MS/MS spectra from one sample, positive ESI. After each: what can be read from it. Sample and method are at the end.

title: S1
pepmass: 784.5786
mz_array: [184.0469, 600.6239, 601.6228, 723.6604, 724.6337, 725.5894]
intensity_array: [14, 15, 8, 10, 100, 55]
Best ion formula, uncertain: C44H83NO8P+. This scan alone may not settle the call. Much of the strong signal is not assigned to this ion. Eluted at 56.0 min.

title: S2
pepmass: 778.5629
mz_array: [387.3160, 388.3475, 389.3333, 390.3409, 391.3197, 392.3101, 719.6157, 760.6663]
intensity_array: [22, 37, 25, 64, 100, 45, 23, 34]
Best ion formula, uncertain: C45H79NO7P+. The selected precursor is its M+2 isotope peak. Estimated probability 0.84. Eluted at 56.1 min.

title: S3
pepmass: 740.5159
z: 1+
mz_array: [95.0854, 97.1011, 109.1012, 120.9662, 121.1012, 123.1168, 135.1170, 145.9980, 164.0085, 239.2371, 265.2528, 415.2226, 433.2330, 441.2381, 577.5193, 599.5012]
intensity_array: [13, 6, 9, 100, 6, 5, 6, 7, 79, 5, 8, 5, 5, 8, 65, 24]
Ion formula C39H76NNaO8P+; adduct and structure open. Class: Glycerophospholipids. Estimated probability 0.93. Eluted at 56.3 min.
Peaks: 599.5012 C37H68NaO4+ loss of C2H8NO4P; 441.2381 C21H39NaO6P+; 433.2330 C19H39NaO7P+; 415.2226 C19H37NaO6P+; 265.2528 C18H33O+; 239.2371 C16H31O+; 164.0085 C2H8NNaO4P+; 145.9980 C2H6NNaO3P+; 135.1170 C10H15+; 123.1168 C9H15+; 121.1012 C9H13+; 109.1012 C8H13+; 97.1011 C7H13+; 95.0854 C7H11+

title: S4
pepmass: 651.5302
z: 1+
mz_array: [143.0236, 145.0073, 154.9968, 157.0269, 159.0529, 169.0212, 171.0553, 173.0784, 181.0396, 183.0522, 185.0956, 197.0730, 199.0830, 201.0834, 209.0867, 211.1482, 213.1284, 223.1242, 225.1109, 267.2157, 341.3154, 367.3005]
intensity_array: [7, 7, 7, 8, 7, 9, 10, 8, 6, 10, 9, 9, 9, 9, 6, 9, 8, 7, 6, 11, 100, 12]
Ion formula C43H71O4+; adduct and structure open. This scan alone may not settle the call. Much of the strong signal is not assigned to this ion. Eluted at 56.4 min.

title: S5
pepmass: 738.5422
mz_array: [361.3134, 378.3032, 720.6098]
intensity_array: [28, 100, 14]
Ion formula C42H77NO7P+; adduct and structure open. This scan alone may not settle the call. Eluted at 56.4 min.

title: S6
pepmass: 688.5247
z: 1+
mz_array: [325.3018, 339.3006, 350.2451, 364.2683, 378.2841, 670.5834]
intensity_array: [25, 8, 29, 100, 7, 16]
Ion formula C38H75NO7P+; adduct and structure open. This scan alone may not settle the call. Eluted at 56.5 min.

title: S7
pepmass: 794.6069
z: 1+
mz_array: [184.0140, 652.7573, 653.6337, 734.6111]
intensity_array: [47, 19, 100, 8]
Best ion formula, uncertain: C46H85NO7P+. This scan alone may not settle the call. Eluted at 56.5 min.

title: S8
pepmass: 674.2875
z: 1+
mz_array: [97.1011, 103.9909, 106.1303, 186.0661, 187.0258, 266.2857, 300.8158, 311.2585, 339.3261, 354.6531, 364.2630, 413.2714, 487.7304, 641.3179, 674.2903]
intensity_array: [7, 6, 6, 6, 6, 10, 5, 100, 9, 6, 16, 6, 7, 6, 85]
Low-mass fragments fit 97.1011 C7H13+. Formula candidates: C37H44N3O7S+ (score 0.10, explains 73%). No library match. Eluted at 56.7 min.

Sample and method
Species: Homo sapiens
Instrument: LTQ Orbitrap Velos
Preparation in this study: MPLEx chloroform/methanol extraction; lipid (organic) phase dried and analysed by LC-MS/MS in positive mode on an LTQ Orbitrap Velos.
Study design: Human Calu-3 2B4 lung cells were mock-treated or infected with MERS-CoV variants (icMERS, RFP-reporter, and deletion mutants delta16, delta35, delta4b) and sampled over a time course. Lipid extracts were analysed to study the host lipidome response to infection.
Sample metadata: time: 7 hours; method: lipidomics, positive mode; treatment: MERS-CoV delta16 mutant infection; material: Calu-3 2B4 cells
Dataset: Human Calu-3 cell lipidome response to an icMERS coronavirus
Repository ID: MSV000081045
